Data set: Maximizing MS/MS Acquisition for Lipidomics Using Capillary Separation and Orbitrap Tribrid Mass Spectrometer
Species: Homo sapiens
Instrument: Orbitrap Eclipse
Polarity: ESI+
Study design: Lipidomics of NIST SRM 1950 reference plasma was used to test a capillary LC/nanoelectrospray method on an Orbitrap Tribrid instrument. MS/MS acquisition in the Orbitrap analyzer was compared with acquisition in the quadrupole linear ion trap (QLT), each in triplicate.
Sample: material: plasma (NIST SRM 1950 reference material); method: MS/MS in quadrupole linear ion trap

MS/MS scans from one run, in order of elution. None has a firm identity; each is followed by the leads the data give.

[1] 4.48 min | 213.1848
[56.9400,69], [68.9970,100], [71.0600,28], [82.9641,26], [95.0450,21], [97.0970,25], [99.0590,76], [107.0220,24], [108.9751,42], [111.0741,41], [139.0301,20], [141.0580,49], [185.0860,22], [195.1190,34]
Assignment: Tentative composition C13H25O2+. Much of the strong signal is not assigned to this ion.

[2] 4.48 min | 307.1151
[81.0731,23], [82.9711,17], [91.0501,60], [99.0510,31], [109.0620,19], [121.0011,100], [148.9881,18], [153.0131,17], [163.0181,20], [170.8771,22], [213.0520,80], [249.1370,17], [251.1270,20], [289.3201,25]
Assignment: Tentative composition C14H20NaO6+.

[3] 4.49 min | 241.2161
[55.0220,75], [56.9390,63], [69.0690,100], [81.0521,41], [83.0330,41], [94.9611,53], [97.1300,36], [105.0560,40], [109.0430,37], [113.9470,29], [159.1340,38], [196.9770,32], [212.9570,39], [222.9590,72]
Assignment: Tentative composition C15H29O2+. Much of the strong signal is not assigned to this ion.

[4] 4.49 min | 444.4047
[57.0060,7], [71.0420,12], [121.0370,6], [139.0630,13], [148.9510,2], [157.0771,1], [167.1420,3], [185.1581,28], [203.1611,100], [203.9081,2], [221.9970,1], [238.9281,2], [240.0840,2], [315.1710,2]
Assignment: Tentative composition C26H54NO4+. This scan alone may not settle the call. Much of the strong signal is not assigned to this ion.

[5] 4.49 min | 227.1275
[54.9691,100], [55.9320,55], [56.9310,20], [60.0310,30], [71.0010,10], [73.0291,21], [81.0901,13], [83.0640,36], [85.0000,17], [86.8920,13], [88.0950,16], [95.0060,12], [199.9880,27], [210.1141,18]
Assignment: Composition C12H19O4+; not identified further. This scan alone may not settle the call. Much of the strong signal is not assigned to this ion.

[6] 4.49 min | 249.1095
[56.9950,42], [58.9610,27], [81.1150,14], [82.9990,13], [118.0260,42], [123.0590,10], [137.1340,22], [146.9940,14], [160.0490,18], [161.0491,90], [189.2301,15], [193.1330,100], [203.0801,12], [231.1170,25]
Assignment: Tentative composition C12H18NaO4+. Another ion of the same compound would help confirm this. Much of the strong signal is not assigned to this ion.

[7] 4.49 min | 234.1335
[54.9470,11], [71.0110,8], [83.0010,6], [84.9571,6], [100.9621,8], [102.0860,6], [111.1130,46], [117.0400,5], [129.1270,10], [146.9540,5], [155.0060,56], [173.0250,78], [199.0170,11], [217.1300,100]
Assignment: Tentative composition C10H20NO5+. Much of the strong signal is not assigned to this ion.

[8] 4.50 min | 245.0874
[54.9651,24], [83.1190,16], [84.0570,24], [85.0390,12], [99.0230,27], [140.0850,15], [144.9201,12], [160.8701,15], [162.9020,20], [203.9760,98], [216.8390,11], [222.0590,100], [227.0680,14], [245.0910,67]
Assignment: No formula scored well. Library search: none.

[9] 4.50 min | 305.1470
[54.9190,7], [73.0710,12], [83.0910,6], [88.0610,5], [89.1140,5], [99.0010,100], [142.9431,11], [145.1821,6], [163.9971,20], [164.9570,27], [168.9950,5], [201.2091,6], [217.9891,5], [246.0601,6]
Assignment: Tentative composition C14H22N2NaO4+. Another ion of the same compound would help confirm this. Much of the strong signal is not assigned to this ion.

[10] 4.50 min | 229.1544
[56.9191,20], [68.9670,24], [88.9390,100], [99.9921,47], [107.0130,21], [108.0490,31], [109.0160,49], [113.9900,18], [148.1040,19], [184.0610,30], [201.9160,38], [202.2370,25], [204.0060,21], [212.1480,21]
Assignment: Tentative composition C11H21N2O3+. This scan alone may not settle the call. Much of the strong signal is not assigned to this ion.

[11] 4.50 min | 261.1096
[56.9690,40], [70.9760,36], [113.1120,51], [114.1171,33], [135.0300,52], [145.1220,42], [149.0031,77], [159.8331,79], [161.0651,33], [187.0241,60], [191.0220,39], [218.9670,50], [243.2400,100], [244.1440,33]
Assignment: No formula scored well. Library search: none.

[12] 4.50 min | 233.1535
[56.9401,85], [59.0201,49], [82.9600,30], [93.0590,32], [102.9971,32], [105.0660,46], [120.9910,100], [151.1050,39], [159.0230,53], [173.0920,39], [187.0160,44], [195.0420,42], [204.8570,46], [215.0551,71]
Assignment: Tentative composition C15H21O2+. Much of the strong signal is not assigned to this ion.

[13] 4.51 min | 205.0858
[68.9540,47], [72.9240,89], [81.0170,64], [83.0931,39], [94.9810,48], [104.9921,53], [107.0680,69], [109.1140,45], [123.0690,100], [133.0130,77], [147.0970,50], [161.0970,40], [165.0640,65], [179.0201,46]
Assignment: Tentative composition C12H13O3+. Much of the strong signal is not assigned to this ion.

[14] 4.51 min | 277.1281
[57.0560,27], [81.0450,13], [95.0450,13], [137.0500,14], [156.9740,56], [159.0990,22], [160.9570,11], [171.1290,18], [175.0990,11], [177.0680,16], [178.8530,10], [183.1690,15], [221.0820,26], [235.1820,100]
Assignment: No formula scored well. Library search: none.

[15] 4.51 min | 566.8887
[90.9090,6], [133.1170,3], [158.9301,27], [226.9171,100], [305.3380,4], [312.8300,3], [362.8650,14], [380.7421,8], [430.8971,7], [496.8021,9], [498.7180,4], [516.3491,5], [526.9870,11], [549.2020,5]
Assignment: Likely inorganic or metal-containing ion.

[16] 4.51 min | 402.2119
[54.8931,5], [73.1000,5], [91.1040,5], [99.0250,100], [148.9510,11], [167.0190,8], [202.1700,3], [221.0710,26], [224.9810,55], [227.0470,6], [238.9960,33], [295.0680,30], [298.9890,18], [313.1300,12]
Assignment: Likely siloxane background ion. This scan alone may not settle the call.

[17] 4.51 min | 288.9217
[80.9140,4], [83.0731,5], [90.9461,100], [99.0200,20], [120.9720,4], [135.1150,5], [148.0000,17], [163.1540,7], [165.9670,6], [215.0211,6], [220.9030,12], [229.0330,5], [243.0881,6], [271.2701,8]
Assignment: Likely inorganic or metal-containing ion. This scan alone may not settle the call.

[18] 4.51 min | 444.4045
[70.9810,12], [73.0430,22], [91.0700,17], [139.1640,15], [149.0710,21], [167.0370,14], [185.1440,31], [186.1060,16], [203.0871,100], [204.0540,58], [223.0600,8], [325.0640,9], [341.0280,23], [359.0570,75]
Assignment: Tentative composition C26H54NO4+. This scan alone may not settle the call. Much of the strong signal is not assigned to this ion.

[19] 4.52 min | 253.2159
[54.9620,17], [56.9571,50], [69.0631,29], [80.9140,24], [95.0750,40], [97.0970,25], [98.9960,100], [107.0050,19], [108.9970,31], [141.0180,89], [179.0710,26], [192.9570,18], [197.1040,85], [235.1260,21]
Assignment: No formula scored well. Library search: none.

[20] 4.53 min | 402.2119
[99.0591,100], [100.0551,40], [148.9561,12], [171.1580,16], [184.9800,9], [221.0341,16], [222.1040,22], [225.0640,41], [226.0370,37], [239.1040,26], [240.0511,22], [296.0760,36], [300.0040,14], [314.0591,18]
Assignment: Likely siloxane background ion. This scan alone may not settle the call.

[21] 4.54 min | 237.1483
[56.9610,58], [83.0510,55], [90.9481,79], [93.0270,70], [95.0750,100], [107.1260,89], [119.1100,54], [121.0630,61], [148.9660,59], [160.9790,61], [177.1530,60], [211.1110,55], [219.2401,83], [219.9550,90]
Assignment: No formula scored well. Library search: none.

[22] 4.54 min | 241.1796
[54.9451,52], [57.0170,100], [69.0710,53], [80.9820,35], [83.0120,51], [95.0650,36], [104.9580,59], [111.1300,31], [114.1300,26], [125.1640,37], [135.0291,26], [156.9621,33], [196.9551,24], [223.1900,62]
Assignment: No formula scored well. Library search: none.

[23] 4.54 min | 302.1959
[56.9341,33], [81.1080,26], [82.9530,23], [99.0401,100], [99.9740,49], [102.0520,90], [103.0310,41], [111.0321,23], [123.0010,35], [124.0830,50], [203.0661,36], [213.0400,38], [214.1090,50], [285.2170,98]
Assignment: No formula scored well. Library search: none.

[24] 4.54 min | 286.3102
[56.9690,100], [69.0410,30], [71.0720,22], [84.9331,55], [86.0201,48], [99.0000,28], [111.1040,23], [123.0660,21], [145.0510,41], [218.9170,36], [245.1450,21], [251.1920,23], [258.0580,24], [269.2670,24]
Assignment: No formula scored well. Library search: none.

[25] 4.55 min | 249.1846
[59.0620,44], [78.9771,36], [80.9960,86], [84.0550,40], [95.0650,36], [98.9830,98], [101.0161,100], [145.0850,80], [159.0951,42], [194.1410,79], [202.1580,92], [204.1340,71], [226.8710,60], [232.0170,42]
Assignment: No formula scored well. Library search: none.

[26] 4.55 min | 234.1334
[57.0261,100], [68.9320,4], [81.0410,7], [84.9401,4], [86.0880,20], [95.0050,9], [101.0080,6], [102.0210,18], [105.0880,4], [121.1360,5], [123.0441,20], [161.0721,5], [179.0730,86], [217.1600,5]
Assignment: Tentative composition C10H20NO5+. This scan alone may not settle the call. Much of the strong signal is not assigned to this ion.

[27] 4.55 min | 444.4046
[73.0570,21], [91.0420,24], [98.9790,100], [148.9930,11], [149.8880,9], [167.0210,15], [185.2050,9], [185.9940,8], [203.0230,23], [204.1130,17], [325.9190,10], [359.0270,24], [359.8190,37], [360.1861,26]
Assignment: Tentative composition C26H54NO4+. Much of the strong signal is not assigned to this ion.

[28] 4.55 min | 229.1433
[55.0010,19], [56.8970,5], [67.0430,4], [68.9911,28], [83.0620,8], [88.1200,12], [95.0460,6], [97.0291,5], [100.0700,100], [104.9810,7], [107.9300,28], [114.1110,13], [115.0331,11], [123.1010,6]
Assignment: Tentative composition C12H21O4+. Another ion of the same compound would help confirm this. Much of the strong signal is not assigned to this ion.

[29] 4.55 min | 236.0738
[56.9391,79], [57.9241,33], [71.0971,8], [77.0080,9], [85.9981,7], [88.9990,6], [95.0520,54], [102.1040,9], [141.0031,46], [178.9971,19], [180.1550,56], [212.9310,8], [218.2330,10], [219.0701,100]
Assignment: Tentative composition C12H14NO2S+.
